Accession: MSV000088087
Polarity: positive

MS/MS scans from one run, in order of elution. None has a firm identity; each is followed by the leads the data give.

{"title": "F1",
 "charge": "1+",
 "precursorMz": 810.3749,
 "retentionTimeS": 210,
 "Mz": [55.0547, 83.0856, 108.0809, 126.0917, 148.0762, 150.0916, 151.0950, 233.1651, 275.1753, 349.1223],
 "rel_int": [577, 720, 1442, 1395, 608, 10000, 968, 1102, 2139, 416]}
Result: Low-mass fragments fit 150.0916 C9H12NO+, 126.0917 C7H12NO+, 108.0809 C7H10N+, 83.0856 C6H11+, 55.0547 C4H7+. No confident formula. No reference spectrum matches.

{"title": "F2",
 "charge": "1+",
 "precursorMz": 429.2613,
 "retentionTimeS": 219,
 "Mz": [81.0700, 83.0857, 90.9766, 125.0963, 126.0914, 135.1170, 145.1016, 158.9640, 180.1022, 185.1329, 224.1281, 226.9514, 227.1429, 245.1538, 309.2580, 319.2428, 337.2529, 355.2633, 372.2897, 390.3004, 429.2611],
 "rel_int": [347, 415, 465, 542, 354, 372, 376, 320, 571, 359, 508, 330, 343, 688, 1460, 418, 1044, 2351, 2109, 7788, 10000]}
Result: Best ion formula, uncertain: C24H38NaO5+. Another ion of the same compound would help confirm this.

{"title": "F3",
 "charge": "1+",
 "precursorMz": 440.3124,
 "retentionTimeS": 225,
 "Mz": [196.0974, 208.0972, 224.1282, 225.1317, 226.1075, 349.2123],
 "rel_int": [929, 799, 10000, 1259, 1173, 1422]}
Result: Formula candidates: C23H42N3O5+ (score 0.65, explains 83%); C21H47NO6P+ (score 0.09, explains 71%). The first would be C23H41N3O5 as [M+H]+. Assuming C23H42N3O5+: assigned ions: 226.1075 C11H16NO4+, 224.1282 C12H18NO3+, 208.0972 C11H14NO3+, 196.0974 C10H14NO3+. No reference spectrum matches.

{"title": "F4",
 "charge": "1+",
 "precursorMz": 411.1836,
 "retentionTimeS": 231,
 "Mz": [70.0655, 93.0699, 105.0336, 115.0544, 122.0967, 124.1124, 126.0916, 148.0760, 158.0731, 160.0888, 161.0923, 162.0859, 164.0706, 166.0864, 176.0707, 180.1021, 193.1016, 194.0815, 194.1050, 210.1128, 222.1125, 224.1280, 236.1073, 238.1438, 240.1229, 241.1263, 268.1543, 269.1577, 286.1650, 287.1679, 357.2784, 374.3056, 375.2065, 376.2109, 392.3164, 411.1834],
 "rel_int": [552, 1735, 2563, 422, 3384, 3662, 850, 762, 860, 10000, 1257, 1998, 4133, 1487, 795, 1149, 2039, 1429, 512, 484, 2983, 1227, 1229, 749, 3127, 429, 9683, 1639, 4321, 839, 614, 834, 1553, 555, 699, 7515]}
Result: Mass differences fit HCl to 375.2065. Low-mass fragments fit 126.0916 C7H12NO+, 124.1124 C8H14N+, 122.0967 C8H12N+, 93.0699 C7H9+, 70.0655 C4H8N+. No confident formula. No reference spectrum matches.

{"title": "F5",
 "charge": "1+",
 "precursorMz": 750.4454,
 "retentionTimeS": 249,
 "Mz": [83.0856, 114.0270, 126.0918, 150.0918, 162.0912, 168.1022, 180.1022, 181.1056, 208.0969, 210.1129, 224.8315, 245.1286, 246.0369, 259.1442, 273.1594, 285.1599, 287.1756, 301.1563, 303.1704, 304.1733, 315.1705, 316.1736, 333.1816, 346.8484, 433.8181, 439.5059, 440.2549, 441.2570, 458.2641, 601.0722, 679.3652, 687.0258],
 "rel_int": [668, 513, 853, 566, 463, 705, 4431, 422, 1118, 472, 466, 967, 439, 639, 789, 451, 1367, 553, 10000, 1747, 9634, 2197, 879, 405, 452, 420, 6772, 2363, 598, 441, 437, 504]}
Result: Low-mass fragments fit 168.1022 C9H14NO2+, 150.0918 C9H12NO+, 126.0918 C7H12NO+, 83.0856 C6H11+. No confident formula. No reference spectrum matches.

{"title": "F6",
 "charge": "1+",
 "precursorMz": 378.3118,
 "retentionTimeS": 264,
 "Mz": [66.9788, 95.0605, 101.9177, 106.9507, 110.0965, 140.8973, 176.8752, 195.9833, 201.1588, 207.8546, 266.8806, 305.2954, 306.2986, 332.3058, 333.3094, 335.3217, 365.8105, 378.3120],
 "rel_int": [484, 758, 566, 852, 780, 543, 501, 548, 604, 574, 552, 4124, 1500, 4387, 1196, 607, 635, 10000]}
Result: Mass differences fit CH2O2 to 332.3058. Low-mass fragments fit 110.0965 C7H12N+, 95.0605 C5H7N2+. No confident formula. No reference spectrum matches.

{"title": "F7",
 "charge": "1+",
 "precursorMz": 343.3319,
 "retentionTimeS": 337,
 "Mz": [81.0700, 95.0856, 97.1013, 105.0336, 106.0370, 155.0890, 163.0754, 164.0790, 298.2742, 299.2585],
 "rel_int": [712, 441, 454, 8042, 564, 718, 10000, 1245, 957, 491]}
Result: Low-mass fragments fit 81.0700 C6H9+. Formula candidates: C20H43N2O2+ (score 0.48, explains 78%). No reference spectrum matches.

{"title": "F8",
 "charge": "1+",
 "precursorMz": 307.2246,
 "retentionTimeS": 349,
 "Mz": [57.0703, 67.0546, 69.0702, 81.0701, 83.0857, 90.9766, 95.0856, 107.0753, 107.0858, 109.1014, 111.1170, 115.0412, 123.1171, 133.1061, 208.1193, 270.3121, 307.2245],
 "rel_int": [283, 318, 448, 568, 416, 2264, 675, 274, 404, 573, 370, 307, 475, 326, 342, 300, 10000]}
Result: Ion formula C17H32NaO3+; adduct and structure open. Another ion of the same compound would help confirm this. (p = 0.98).
Peaks:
  57.0703 C4H9+
  67.0546 C5H7+
  69.0702 C5H9+
  81.0701 C6H9+
  83.0857 C6H11+
  95.0856 C7H11+
  107.0858 C8H11+
  109.1014 C8H13+
  111.1170 C8H15+
  123.1171 C9H15+
  307.2245 precursor

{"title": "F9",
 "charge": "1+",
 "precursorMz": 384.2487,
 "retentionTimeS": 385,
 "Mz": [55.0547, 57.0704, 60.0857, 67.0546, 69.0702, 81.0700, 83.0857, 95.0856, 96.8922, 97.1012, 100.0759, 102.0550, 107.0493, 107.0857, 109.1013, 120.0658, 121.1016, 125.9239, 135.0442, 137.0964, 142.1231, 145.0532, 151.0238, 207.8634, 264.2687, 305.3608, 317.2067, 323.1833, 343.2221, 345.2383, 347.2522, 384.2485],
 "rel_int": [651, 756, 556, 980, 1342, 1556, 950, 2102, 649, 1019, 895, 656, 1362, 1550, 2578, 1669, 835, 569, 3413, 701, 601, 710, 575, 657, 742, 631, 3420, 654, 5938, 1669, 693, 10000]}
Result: Low-mass fragments fit 142.1231 C8H16NO+, 137.0964 C9H13O+, 121.1016 C9H13+, 120.0658 C4H10NO3+, 109.1013 C8H13+, 107.0857 C8H11+, 107.0493 C7H7O+, 102.0550 C4H8NO2+, 100.0759 C5H10NO+, 97.1012 C7H13+, 95.0856 C7H11+, 83.0857 C6H11+, 81.0700 C6H9+, 69.0702 C5H9+, 67.0546 C5H7+, 57.0704 C4H9+, 55.0547 C4H7+. No confident formula. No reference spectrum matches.

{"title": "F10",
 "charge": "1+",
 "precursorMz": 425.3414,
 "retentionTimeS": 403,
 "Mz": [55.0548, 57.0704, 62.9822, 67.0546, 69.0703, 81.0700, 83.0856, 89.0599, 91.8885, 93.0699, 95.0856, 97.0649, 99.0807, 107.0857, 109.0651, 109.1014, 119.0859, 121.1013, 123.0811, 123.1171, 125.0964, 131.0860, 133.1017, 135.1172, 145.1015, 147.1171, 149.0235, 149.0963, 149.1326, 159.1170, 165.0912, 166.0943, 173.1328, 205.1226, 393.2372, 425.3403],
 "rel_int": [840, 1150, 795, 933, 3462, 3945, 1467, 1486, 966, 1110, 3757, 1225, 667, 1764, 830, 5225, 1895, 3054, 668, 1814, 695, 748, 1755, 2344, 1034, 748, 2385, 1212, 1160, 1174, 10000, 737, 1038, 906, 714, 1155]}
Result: [M+H]+ of C29H44O2; a weak lead is alpha-Tocotrienol, CC(C)=CCCC(C)=CCCC(C)=CCCC1(C)CCc2c(C)c(O)c(C)c(C)c2O1 or something close to it. Class: Prenol lipids. (p = 0.51).
Peaks:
  55.0548 C4H7+
  57.0704 C4H9+
  67.0546 C5H7+
  69.0703 C5H9+
  81.0700 C6H9+
  83.0856 C6H11+
  93.0699 C7H9+
  95.0856 C7H11+
  97.0649 C6H9O+
  99.0807 C6H11O+
  107.0857 C8H11+
  109.0651 C7H9O+
  109.1014 C8H13+
  119.0859 C9H11+
  121.1013 C9H13+
  123.0811 C8H11O+
  123.1171 C9H15+
  125.0964 C8H13O+
  131.0860 C10H11+
  133.1017 C10H13+
  135.1172 C10H15+
  145.1015 C11H13+
  147.1171 C11H15+
  149.0963 C10H13O+
  149.1326 C11H17+
  159.1170 C12H15+
  165.0912 C10H13O2+
  173.1328 C13H17+
  205.1226 C13H17O2+
  425.3403 precursor
Possible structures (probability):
  alpha-Tocotrienol, CC(C)=CCCC(C)=CCCC(C)=CCCC1(C)CCc2c(C)c(O)c(C)c(C)c2O1 as [M+H]+: 30%
  C=C(CCC=C(C)CCC=C(C)CCC=C(C)C)CCc1c(C)c(O)c(C)c(C)c1O as [M+H]+: 7%
  CC(C)=CCCC(C)=CCCC(C)=CCCC(C)(O)CCc1c(C)c(O)c(C)c(C)c1O as [M+H-H2O]+: 5%
  C=CC(=C(C)CCC=C(C)CCCC(C)C)C1(C)CCc2c(C)c(O)c(C)c(C)c2O1 as [M+H]+: 4%
  CC(C)=CCCC(C)=CCCC(C)=CCCC(C)(O)CCc1c(C)c(C)c(O)c(O)c1C as [M+H-H2O]+: 4%
  not listed: 50%

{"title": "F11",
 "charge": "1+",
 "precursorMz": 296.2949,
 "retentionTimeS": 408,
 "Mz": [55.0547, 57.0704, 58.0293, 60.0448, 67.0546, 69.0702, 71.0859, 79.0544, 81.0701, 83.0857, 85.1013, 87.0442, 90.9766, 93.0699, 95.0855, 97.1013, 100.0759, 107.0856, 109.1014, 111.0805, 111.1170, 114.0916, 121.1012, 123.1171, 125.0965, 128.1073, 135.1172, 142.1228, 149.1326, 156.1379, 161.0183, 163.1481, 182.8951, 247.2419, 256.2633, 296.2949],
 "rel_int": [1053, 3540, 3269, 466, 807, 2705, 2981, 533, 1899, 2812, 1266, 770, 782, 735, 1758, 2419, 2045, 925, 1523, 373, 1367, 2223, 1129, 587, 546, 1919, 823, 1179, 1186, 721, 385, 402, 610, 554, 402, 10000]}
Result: Tentatively the lipid FA 18:1 amide of methylamine (C19H37NO, [M+H]+). (p = 0.56).
Peaks:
  55.0547 C4H7+
  57.0704 C4H9+
  58.0293 C2H4NO+
  60.0448 C2H6NO+
  67.0546 C5H7+
  69.0702 C5H9+
  71.0859 C5H11+
  79.0544 C6H7+
  81.0701 C6H9+
  83.0857 C6H11+
  85.1013 C6H13+
  93.0699 C7H9+
  95.0855 C7H11+
  97.1013 C7H13+
  100.0759 C5H10NO+
  107.0856 C8H11+
  109.1014 C8H13+
  111.0805 C7H11O+
  111.1170 C8H15+
  114.0916 C6H12NO+
  121.1012 C9H13+
  123.1171 C9H15+
  125.0965 C8H13O+
  128.1073 C7H14NO+
  135.1172 C10H15+
  142.1228 C8H16NO+
  149.1326 C11H17+
  156.1379 C9H18NO+
  247.2419 C18H31+ (loss of CH7NO)
  256.2633 C16H34NO+ (loss of C3H4)
  296.2949 precursor

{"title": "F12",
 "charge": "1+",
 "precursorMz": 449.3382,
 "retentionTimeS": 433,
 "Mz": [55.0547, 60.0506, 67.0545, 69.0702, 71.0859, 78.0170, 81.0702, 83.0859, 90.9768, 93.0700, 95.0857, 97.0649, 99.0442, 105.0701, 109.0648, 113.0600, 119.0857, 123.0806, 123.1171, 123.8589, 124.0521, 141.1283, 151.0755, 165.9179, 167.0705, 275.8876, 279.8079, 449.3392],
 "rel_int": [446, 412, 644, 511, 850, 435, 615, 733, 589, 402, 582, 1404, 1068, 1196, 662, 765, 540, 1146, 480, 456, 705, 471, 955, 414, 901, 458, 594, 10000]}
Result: Best ion formula, uncertain: C29H46NaO2+. Another ion of the same compound would help confirm this. (p = 0.71).
Peaks:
  55.0547 C4H7+
  67.0545 C5H7+
  69.0702 C5H9+
  71.0859 C5H11+
  81.0702 C6H9+
  83.0859 C6H11+
  93.0700 C7H9+
  95.0857 C7H11+
  97.0649 C6H9O+
  99.0442 C5H7O2+
  105.0701 C8H9+
  109.0648 C7H9O+
  113.0600 C6H9O2+
  119.0857 C9H11+
  123.0806 C8H11O+
  123.1171 C9H15+
  124.0521 C7H8O2+•
  141.1283 C9H17O+
  151.0755 C9H11O2+
  449.3392 precursor

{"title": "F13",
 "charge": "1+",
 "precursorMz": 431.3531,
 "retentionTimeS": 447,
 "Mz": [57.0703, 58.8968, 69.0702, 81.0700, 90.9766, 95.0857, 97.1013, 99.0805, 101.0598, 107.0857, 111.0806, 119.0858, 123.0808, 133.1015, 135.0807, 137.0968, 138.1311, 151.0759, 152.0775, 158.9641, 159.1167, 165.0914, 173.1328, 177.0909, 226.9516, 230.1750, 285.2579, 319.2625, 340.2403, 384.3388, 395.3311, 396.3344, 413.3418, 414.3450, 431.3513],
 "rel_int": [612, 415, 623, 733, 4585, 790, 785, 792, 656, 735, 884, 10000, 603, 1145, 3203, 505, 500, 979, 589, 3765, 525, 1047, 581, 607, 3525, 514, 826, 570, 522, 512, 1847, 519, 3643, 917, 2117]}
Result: Best ion formula, uncertain: C28H47O3+. (p = 0.53).
Peaks:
  57.0703 C4H9+
  69.0702 C5H9+
  81.0700 C6H9+
  95.0857 C7H11+
  97.1013 C7H13+
  99.0805 C6H11O+
  101.0598 C5H9O2+
  107.0857 C8H11+
  111.0806 C7H11O+
  119.0858 C9H11+
  123.0808 C8H11O+
  133.1015 C10H13+
  135.0807 C9H11O+
  137.0968 C9H13O+
  151.0759 C9H11O2+
  159.1167 C12H15+
  165.0914 C10H13O2+
  173.1328 C13H17+
  177.0909 C11H13O2+
  285.2579 C21H33+
  395.3311 C28H43O+ (loss of 2 H2O)
  413.3418 C28H45O2+ (loss of H2O)
  431.3513 precursor

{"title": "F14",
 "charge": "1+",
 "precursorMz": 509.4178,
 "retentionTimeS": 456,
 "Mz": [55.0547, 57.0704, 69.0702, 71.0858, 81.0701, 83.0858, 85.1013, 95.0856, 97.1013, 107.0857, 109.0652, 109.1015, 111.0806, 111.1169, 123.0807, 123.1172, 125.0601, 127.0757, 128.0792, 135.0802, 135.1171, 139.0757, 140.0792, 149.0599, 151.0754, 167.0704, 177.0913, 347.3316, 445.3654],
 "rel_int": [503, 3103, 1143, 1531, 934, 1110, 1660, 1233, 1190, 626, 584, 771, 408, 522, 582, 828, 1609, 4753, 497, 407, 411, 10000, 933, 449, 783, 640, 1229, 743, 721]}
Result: Low-mass fragments fit 139.0757 C8H11O2+, 127.0757 C7H11O2+, 125.0601 C7H9O2+, 123.1172 C9H15+, 123.0807 C8H11O+, 111.1169 C8H15+, 109.1015 C8H13+, 109.0652 C7H9O+, 107.0857 C8H11+, 97.1013 C7H13+, 95.0856 C7H11+, 85.1013 C6H13+, 83.0858 C6H11+, 81.0701 C6H9+, 71.0858 C5H11+, 69.0702 C5H9+, 57.0704 C4H9+, 55.0547 C4H7+. No confident formula. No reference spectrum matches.

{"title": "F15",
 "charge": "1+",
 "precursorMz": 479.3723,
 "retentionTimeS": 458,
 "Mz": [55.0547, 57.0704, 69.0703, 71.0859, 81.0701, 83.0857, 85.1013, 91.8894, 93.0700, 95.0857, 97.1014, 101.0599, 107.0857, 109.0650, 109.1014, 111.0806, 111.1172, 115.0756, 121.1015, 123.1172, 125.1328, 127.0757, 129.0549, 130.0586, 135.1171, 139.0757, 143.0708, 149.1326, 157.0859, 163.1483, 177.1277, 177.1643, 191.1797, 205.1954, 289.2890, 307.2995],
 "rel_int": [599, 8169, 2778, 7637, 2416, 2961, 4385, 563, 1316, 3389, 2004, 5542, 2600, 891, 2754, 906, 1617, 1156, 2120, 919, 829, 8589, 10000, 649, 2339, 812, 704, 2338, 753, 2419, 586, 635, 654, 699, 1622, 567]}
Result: Formula candidates: C29H51O5+ (score 0.68, explains 100%). Assuming C29H51O5+: peaks explained: 307.2995 C21H39O+, 289.2890 C21H37+, 205.1954 C15H25+, 191.1797 C14H23+, 177.1643 C13H21+, 177.1277 C12H17O+, 163.1483 C12H19+, 157.0859 C8H13O3+, 149.1326 C11H17+, 143.0708 C7H11O3+, 139.0757 C8H11O2+, 135.1171 C10H15+, 129.0549 C6H9O3+, 127.0757 C7H11O2+, 125.1328 C9H17+, 123.1172 C9H15+, 121.1015 C9H13+, 115.0756 C6H11O2+, 111.1172 C8H15+, 111.0806 C7H11O+, 109.1014 C8H13+, 109.0650 C7H9O+, 107.0857 C8H11+, 101.0599 C5H9O2+, 97.1014 C7H13+, 95.0857 C7H11+, 93.0700 C7H9+, 85.1013 C6H13+, 83.0857 C6H11+, 81.0701 C6H9+, 71.0859 C5H11+, 69.0703 C5H9+, 57.0704 C4H9+, 55.0547 C4H7+. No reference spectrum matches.
